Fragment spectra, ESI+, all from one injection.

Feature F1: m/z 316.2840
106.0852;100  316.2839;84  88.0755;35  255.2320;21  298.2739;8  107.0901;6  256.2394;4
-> C18H38NO3+; most likely C18H37NO3 as [M+H]+. No structure assigned. This scan alone may not settle the call. Eluted at 5.8 min.
Peak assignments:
316.2839: C18H38NO3+ precursor
298.2739: C18H36NO2+ (loss of H2O)
255.2320: C16H31O2+ (loss of C2H7NO)
106.0852: C4H12NO2+
88.0755: C4H10NO+
Chance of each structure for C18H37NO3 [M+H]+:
N,N-bis(2-hydroxyethyl)tetradecanamide, CCCCCCCCCCCCCC(=O)N(CCO)CCO, p=17%
not listed, p=83%

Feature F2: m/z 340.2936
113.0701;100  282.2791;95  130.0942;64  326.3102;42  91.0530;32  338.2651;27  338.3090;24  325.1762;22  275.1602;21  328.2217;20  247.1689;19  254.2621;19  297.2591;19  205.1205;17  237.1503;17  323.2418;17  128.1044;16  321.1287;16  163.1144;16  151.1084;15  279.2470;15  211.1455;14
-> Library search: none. Formula: undetermined. Small ions: 113.0701 C5H9N2O+. Eluted at 5.8 min.

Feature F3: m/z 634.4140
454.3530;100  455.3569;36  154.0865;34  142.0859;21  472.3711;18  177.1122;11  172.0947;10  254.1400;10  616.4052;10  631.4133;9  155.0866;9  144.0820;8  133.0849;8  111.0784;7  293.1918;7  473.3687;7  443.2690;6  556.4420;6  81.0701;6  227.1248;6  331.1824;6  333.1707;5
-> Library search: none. Formula: undetermined. Small ions: 154.0865 C8H12NO2+, 142.0859 C7H12NO2+, 81.0701 C6H9+. Eluted at 5.8 min.

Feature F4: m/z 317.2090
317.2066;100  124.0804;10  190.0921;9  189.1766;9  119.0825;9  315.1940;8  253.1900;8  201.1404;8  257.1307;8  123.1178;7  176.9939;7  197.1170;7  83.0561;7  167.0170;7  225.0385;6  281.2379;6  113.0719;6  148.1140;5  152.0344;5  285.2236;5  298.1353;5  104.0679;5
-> Best ion formula, uncertain: C18H30NaO3+. This scan alone may not settle the call. Eluted at 5.9 min.

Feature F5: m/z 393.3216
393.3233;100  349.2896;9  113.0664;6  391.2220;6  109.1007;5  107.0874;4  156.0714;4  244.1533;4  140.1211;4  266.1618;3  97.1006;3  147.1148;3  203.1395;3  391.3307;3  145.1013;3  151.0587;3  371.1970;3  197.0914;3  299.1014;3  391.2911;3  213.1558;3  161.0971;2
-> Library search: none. Formula: undetermined. Small ions: 145.1013 C11H13+, 109.1007 C8H13+, 97.1006 C7H13+. Eluted at 5.9 min.

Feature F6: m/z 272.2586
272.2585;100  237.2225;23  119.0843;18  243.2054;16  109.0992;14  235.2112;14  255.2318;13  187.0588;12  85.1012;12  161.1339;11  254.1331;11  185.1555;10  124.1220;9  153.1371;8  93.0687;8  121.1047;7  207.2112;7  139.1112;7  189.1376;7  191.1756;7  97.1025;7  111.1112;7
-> Ion formula C16H34NO2+; adduct and structure open. Eluted at 5.9 min.

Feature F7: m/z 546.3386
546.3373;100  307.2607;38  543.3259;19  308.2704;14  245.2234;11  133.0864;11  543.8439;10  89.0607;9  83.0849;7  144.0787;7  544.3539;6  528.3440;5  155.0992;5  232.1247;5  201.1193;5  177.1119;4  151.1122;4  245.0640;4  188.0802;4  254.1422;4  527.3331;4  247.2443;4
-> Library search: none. Formula: undetermined. Small ions: 151.1122 C10H15O+, 83.0849 C6H11+. Eluted at 5.9 min.

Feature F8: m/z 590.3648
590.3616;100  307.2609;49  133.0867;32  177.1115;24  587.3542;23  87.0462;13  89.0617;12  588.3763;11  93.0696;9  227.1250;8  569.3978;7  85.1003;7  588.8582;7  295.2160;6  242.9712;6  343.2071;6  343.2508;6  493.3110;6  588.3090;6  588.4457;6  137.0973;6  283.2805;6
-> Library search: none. Formula: undetermined. Small ions: 93.0696 C7H9+, 85.1003 C6H13+. Eluted at 5.9 min.

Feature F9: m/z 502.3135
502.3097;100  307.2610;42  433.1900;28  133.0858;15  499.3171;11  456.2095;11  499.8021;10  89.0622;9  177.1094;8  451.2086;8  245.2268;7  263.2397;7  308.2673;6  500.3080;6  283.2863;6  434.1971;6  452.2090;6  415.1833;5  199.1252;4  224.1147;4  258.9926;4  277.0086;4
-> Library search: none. Formula: undetermined. Small ions: 133.0858 C6H13O3+. Eluted at 5.9 min.

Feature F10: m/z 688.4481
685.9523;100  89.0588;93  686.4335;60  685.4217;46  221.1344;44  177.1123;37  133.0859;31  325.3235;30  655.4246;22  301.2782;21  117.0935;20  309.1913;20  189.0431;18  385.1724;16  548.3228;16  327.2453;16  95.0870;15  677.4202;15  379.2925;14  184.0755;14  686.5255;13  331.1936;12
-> Best ion formula, uncertain: C32H66NO14+. Eluted at 6.0 min.

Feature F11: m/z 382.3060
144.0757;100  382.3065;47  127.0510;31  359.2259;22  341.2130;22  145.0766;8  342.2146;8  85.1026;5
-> Best ion formula, uncertain: C21H40N3O3+. This scan alone may not settle the call. Eluted at 6.0 min.
Peak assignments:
382.3065: C21H40N3O3+ precursor
144.0757: C5H10N3O2+

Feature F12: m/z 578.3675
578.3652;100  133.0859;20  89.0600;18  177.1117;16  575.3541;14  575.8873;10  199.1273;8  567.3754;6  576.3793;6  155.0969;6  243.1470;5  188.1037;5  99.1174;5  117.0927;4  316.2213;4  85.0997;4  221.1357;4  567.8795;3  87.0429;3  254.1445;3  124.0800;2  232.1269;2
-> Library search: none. Formula: undetermined. Small ions: 133.0859 C6H13O3+, 89.0600 C4H9O2+. Eluted at 6.0 min.

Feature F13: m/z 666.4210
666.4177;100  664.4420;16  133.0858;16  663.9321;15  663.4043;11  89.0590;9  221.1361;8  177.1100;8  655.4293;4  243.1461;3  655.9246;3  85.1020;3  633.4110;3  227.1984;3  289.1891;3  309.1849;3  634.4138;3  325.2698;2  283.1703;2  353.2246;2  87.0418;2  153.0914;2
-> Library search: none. Formula: undetermined. Small ions: 133.0858 C6H13O3+, 89.0590 C4H9O2+. Eluted at 6.0 min.

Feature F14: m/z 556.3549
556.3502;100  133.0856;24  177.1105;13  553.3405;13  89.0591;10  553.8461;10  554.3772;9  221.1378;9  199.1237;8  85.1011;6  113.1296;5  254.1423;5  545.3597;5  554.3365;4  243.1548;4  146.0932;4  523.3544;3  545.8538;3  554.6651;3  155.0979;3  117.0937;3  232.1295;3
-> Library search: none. Formula: undetermined. Small ions: 133.0856 C6H13O3+, 89.0591 C4H9O2+, 85.1011 C6H13+. Eluted at 6.0 min.

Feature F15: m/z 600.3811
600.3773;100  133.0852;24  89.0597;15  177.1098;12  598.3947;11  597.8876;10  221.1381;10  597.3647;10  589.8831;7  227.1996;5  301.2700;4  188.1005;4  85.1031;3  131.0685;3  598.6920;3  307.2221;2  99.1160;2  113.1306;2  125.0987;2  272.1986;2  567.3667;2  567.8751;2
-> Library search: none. Formula: undetermined. Small ions: 99.1160 C7H15+, 89.0597 C4H9O2+. Eluted at 6.0 min.
